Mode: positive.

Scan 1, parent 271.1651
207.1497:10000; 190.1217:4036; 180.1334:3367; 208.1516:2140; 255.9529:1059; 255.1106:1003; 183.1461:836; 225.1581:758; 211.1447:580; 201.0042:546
Best ion formula, uncertain: C13H23N2O4+. RT 1.1 min.
Possible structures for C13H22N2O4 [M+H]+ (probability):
0.16 2-amino-3-(4-heptyl-3-oxo-1,2-oxazol-5-yl)propanoic acid, CCCCCCCc1c(CC(N)C(=O)O)o[nH]c1=O
0.84 not listed
Annotated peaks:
m/z 190.1217 C12H16NO+ (loss of CH7NO3)
m/z 207.1497 C12H19N2O+ (loss of CH2O2 + H2O)
m/z 211.1447 C11H19N2O2+ (loss of C2H4O2)

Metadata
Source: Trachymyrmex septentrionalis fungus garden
Mass spectrometer: maXis
Run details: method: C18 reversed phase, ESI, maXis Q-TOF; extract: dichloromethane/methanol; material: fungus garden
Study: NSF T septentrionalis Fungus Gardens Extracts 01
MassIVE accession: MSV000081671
